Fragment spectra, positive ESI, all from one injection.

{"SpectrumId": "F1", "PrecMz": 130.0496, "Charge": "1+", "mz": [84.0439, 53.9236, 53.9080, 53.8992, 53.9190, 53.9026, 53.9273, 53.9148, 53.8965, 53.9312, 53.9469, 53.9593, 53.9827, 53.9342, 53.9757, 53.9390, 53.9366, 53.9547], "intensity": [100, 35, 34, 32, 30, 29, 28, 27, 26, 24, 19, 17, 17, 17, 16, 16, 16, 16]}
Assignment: Ion formula probably C5H8NO3+. This spectrum alone may not be enough to confirm it. Much of the strong signal is not assigned to this ion. Observed at 10.7 min.

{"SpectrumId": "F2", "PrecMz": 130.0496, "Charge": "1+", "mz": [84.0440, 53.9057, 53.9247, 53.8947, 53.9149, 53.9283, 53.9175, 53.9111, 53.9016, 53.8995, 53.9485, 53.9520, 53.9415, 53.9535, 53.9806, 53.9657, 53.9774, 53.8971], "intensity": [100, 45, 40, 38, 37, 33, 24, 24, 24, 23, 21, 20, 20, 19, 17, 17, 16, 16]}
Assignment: Ion formula probably C5H8NO3+. This spectrum alone may not be enough to confirm it. Much of the strong signal is not assigned to this ion. Observed at 11.5 min.

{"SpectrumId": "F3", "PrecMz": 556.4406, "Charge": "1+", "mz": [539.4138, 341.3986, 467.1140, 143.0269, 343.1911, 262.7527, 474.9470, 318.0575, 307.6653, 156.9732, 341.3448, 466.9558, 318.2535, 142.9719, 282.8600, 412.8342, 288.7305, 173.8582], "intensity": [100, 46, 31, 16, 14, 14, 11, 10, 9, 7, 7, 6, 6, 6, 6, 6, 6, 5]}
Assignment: Ion formula probably C28H62NO9+. Observed at 11.8 min.

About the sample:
Sample origin: Homo sapiens
Instrument: LTQ Orbitrap
Sample: material: urine; method: positive ionization, DDA, LTQ Orbitrap; treatment: blueberry (Vaccinium corymbosum) supplement; time: 0 min
Title: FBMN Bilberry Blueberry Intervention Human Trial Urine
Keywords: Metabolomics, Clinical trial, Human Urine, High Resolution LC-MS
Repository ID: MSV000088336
